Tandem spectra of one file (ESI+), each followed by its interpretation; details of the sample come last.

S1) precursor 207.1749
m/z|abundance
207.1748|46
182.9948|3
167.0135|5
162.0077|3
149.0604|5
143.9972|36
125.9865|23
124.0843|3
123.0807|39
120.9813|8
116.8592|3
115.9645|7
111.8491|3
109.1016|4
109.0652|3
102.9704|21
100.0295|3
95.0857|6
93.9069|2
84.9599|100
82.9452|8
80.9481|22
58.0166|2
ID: Ion formula C14H23O+; adduct and structure open. A better scan would help confirm this. Some main peaks are unassigned, so the spectrum may be mixed. Retention time: 401 s.

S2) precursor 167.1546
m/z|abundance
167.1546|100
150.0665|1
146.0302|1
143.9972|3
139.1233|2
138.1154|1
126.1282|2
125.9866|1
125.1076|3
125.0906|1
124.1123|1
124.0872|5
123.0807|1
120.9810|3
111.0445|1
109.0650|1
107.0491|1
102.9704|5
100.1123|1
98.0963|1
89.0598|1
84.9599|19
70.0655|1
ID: Best ion formula, uncertain: C10H19N2+. This spectrum alone may not be enough to confirm it. Retention time: 402 s.

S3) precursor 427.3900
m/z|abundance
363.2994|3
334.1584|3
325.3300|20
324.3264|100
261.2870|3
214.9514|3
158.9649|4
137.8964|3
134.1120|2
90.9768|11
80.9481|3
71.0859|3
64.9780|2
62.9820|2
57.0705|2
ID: [M+H]+ of C25H50N2O3; a weak lead is carboxymethyl-dimethyl-[3-(octadecanoylamino)propyl]azanium, CCCCCCCCCCCCCCCCCC(=O)NCCC[N+](C)(C)CC(=O)[O-] or something close to it. Confidence 0.53. Retention time: 403 s.
Structure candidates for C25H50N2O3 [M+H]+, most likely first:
- carboxymethyl-dimethyl-[3-(octadecanoylamino)propyl]azanium, CCCCCCCCCCCCCCCCCC(=O)NCCC[N+](C)(C)CC(=O)[O-] 0.53
- CC(C)CCCCCCCCCCCCCCC(=O)NCCC[N+](C)(C)CC(=O)[O-] 0.04
- other 0.43
Assigned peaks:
- 324.3264 = C21H42NO+

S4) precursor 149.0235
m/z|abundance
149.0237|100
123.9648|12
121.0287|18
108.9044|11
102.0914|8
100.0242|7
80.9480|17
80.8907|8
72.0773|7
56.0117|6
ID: Best ion formula, uncertain: C8H5O3+. Possibly formed in the source. Retention time: 403 s.

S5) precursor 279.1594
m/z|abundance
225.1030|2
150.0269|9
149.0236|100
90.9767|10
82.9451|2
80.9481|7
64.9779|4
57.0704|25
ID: Formula candidates: C16H23O4+, score 0.65. If right, neutral C16H22O4, [M+H]+. Under C16H23O4+: peaks explained: 149.0236 C8H5O3+, 57.0704 C4H9+. Retention time: 406 s.

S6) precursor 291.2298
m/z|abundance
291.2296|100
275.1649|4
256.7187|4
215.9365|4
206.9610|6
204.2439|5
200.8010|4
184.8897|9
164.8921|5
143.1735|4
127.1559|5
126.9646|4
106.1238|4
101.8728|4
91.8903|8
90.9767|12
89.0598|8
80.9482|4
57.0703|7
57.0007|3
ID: Ion formula C17H32NaO2+; adduct and structure open. Another ion of the same compound would help confirm this. Retention time: 407 s.

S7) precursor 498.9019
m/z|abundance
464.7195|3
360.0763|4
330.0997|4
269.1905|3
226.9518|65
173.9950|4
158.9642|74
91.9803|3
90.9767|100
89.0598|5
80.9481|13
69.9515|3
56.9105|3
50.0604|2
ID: Likely salt cluster ion: C7H3O10F6Na6+. Confidence 0.96. Retention time: 407 s.

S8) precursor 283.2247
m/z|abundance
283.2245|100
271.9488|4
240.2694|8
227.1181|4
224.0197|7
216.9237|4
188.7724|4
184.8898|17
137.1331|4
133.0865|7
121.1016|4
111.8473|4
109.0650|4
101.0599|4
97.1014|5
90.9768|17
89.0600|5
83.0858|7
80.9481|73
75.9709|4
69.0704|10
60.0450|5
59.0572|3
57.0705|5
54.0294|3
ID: Reads as inorganic or metal-containing ion. A better scan would help confirm this. Confidence 0.78. Retention time: 408 s.

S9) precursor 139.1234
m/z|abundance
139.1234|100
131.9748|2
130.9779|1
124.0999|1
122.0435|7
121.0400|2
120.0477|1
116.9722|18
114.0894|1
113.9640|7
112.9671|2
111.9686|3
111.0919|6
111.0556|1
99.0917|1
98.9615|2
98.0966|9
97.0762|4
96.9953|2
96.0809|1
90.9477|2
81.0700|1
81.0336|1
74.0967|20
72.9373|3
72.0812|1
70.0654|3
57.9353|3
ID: Best ion formula, uncertain: C8H15N2+. This spectrum alone may not be enough to confirm it. Retention time: 408 s.

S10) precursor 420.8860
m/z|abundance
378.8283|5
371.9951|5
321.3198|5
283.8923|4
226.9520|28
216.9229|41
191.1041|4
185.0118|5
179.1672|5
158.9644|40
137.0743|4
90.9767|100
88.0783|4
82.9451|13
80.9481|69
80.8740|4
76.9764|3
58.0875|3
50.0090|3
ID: Reads as inorganic or metal-containing ion. Confidence 0.80. Retention time: 409 s.

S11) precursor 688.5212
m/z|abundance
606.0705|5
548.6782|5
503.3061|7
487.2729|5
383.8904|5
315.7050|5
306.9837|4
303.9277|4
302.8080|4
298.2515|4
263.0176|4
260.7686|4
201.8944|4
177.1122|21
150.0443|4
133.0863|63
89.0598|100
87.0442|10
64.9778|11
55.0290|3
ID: Ion C34H74NO12+, likely [M+NH4]+ of C34H70O12; structure open. Likely class: Organooxygen compounds. Confidence 0.85. Retention time: 410 s.
Structure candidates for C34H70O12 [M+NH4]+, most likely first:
- CCCCCCCCCCCCOCCOCCOCCOCCOCCOCCOCCOCCOCCOCCOCCO 0.36
- CCCCCCCCCCC(C)OCCOCCOCCOCCOCCOCCOCCOCCOCCOCCOCCO (in silico) 0.04
- other 0.60
Assigned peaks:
- 87.0442 = C4H7O2+
- 89.0598 = C4H9O2+
- 133.0863 = C6H13O3+
- 177.1122 = C8H17O4+
- 503.3061 = C22H47O12+

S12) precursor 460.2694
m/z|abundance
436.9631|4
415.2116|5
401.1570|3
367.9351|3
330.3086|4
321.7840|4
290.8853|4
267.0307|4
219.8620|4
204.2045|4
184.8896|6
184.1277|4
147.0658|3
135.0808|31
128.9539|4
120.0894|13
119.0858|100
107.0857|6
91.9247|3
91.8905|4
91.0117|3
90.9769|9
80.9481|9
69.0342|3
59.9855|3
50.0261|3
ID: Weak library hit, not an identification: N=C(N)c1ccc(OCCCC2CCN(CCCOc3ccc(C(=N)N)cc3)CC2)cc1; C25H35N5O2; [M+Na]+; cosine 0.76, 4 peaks. Formula candidates: C26H38NO6+, score 0.12. Small ions: 135.0808 C9H11O+, 119.0858 C9H11+, 107.0857 C8H11+. Retention time: 410 s.

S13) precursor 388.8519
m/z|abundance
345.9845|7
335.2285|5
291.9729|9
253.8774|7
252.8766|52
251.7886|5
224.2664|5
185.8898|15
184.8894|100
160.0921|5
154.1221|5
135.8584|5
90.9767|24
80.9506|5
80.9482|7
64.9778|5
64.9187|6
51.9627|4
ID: Reads as inorganic or metal-containing ion. Confidence 0.80. Retention time: 411 s.

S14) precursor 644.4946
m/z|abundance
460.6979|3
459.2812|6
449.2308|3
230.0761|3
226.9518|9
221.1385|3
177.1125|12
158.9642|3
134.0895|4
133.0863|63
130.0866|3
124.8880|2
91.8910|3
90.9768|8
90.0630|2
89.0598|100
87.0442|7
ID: Ion C32H70NO11+, likely [M+NH4]+ of C32H66O11; structure open. Likely class: Organooxygen compounds. Confidence 0.87. Retention time: 411 s.
Structure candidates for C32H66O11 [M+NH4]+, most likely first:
- CCCCCCCCCCCCOCCOCCOCCOCCOCCOCCOCCOCCOCCOCCO 0.37
- CC(C)CC(C)CC(CC(C)C)OCCOCCOCCOCCOCCOCCOCCOCCOCCOCCO 0.06
- CCCCCCCCCCC(C)OCCOCCOCCOCCOCCOCCOCCOCCOCCOCCO (in silico) 0.04
- other 0.53
Assigned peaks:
- 87.0442 = C4H7O2+
- 89.0598 = C4H9O2+
- 133.0863 = C6H13O3+
- 177.1125 = C8H17O4+
- 459.2812 = C20H43O11+

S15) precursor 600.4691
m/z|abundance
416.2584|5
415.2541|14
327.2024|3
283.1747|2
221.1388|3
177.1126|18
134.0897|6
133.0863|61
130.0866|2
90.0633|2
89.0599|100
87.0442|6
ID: [M+NH4]+ of C30H62O10; probably Polidocanol, CCCCCCCCCCCCOCCOCCOCCOCCOCCOCCOCCOCCOCCO or a near isomer. Likely class: Organooxygen compounds. Confidence 0.85. Retention time: 412 s.
Structure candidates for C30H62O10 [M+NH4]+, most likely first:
- Polidocanol, CCCCCCCCCCCCOCCOCCOCCOCCOCCOCCOCCOCCOCCO 0.85
- other 0.15
Assigned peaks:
- 87.0442 = C4H7O2+
- 89.0599 = C4H9O2+
- 133.0863 = C6H13O3+
- 177.1126 = C8H17O4+
- 415.2541 = C18H39O10+

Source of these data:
Acquired on: Q Exactive
Sample metadata: run type: blank
Title: Nicotine Feeding Response Metabolomics
